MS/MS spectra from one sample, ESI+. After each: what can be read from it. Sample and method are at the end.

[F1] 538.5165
161.020:5 236.237:8[C16H30N+] 252.269:12[C17H34N+] 254.239:6 264.271:100[C18H34N+] 265.277:20 282.275:21 284.283:6 318.790:11 363.785:6
What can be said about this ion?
A weak lead: Cer 34:1;O2, C34H67NO3, [M+H]+. tR 597 s.

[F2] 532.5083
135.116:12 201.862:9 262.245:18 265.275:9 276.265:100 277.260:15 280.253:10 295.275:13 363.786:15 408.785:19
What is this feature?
Composition C35H66NO2+; not identified further. Much of the strong signal is not assigned to this ion. tR 589 s.

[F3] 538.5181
123.118:8[C9H15+] 264.270:100[C18H34N+] 265.274:14 278.277:7 282.284:29 283.277:9 289.795:5 291.800:7 363.786:7 408.799:6
Annotation?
A weak lead: Cer 34:1;O2, C34H67NO3, [M+H]+. tR 592 s.

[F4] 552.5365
115.961:8 156.999:10 159.981:11 256.257:13 268.293:8 278.284:100[C19H36N+] 279.290:25 296.296:18[C19H38NO+] 433.245:8 550.623:19
What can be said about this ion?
A weak lead: Cer 35:1;O2, C35H69NO3, [M+H]+. tR 611 s.

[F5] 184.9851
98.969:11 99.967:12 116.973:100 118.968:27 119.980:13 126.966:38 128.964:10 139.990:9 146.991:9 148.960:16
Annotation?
Reads as inorganic or metal-containing ion. tR 613 s.

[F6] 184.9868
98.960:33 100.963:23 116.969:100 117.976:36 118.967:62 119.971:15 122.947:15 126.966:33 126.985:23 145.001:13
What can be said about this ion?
Reads as inorganic or metal-containing ion. tR 602 s.

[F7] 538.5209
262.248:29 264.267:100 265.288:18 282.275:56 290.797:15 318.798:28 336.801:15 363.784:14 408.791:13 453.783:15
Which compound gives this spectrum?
Probably Cer 34:1;O2, C34H67NO3, as [M+H]+. Much of the strong signal is not assigned to this ion. tR 593 s.

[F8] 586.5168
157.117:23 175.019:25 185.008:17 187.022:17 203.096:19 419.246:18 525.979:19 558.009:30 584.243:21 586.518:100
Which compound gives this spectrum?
Composition C36H69NNaO3+; not identified further. This ion alone may not settle the call. Much of the strong signal is not assigned to this ion. tR 607 s.

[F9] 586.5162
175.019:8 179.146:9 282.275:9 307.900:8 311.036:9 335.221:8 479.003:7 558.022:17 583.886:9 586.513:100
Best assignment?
Composition C36H69NNaO3+; not identified further. This ion alone may not settle the call. tR 606 s.

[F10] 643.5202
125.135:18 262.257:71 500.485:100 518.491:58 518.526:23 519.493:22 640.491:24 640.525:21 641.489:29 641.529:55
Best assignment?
Tentative composition C36H72N2O5P+. The call may need more than this one scan. tR 590 s.

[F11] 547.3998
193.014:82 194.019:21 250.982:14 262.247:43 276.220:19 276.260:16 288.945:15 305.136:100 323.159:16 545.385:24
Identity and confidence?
Likely formula C33H54O6 ([M+H]+, ion C33H55O6+). Much of the strong signal is not assigned to this ion. tR 593 s.

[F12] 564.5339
104.111:5 105.940:5 278.278:5 282.282:5 290.285:100[C20H36N+] 291.287:14 308.294:12[C20H38NO+] 309.328:7 310.305:5 546.514:5
What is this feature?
Likely formula C36H69NO3 ([M+H]+, ion C36H70NO3+). A better scan would help confirm this. tR 605 s.

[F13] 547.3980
109.105:7 159.120:4 193.012:60[C9H5O5+] 194.019:5 211.027:4 250.232:4 276.268:6 305.137:100[C17H21O5+] 306.151:14 401.290:4[C22H41O6+]
Identity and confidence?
Likely formula C33H54O6 ([M+H]+, ion C33H55O6+). A better scan would help confirm this. tR 592 s.
Ranked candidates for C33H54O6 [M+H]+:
- 0.30 trioctyl benzene-1,2,4-tricarboxylate, CCCCCCCCOC(=O)c1ccc(C(=O)OCCCCCCCC)c(C(=O)OCCCCCCCC)c1
- 0.21 Tris(2-ethylhexyl)trimellitate, CCCCC(CC)COC(=O)c1ccc(C(=O)OCC(CC)CCCC)c(C(=O)OCC(CC)CCCC)c1
- 0.49 other

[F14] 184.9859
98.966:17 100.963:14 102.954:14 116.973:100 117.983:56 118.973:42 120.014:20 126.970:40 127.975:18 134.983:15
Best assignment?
Reads as inorganic or metal-containing ion. tR 621 s.

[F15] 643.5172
218.168:21 262.198:22 262.247:33 280.267:21 500.482:100[C34H62NO+] 501.498:22 518.490:67[C34H64NO2+] 519.485:28 572.504:44 641.509:86
Annotation?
Tentative composition C36H72N2O5P+. tR 589 s.

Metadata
Organism: Oculina patagonica
Instrument: maXis
Method: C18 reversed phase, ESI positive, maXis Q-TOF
Treatment: coral with the two vibrios in separate membranes
Setting: 20 °C
Material: coral tissue
Title: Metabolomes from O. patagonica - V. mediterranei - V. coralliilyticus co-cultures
